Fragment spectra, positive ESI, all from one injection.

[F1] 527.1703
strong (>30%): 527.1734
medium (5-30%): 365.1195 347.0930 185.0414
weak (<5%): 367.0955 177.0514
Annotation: Ion C22H32NaO13+, likely [M+Na]+ of C22H32O13; structure open. Retention time: 89 s.

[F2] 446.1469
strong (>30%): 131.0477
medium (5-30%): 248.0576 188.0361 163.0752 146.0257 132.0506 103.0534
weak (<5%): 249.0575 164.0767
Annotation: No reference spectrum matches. Formula candidates: C21H25N3O6P+, score 0.22. Retention time: 178 s.

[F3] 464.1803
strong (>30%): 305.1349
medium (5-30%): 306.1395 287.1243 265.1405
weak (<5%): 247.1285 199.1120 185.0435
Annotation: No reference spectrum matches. Formula candidates: C25H26N3O6+, score 0.25. Retention time: 97 s.

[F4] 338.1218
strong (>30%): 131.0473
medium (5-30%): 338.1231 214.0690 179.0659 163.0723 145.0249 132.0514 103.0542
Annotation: Assigned ions: 214.0690 C9H12NO5+, 163.0723 C10H11O2+, 131.0473 C9H7O+, 103.0542 C8H7+. Ion C16H20NO7+, likely [M+H]+ of C16H19NO7; structure open. Retention time: 111 s.
Structure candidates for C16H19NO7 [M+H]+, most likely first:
COc1cc(C=CCC(=O)NC(CCC(=O)O)C(=O)O)ccc1O (in silico): 14%
COc1cc(C=CCNC(CC(=O)O)C(=O)O)ccc1OC(C)=O (in silico): 3%
something else: 83%

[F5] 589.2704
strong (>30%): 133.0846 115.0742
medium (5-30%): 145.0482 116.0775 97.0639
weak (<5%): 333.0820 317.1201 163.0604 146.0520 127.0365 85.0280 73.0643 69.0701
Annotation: Ion C24H45O16+, likely [2M+H]+ of C12H22O8; structure open. This ion alone may not settle the call. Retention time: 78 s.

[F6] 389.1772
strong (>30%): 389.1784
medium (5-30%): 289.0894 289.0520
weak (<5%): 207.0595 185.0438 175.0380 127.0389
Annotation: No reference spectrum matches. Formula candidates: C16H30NaO9+, score 0.45. Retention time: 202 s.

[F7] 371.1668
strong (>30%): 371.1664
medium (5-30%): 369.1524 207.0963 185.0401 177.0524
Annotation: Ion C16H28NaO8+, likely [M+Na]+ of C16H28O8; structure open. Retention time: 181 s.

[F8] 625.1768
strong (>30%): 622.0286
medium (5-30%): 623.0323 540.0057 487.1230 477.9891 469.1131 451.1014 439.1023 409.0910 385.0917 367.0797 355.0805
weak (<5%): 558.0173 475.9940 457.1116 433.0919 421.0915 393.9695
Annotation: Assigned ions: 469.1131 C17H25O15+, 409.0910 C15H21O13+, 367.0797 C20H15O7+. Composition C28H33O16+; not identified further. Some main peaks are unassigned, so the spectrum may be mixed. Retention time: 205 s.

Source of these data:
Source given for the study: food metagenome
Instrument: maXis
Preparation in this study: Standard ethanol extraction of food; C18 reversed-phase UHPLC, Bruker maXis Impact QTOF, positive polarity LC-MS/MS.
Study design: Untargeted LC-MS/MS profiling of many fruit, vegetable and mixed food items from the Global FoodOmics project, each extracted with ethanol. The design is a catalogue of different foods, with blanks and standard mixes.
Run details: material: Orange_peel; method: C18 UHPLC, positive mode, maXis Impact; extract: ethanol
Study: GFOP - Food - plate26 fruit/veg mixed
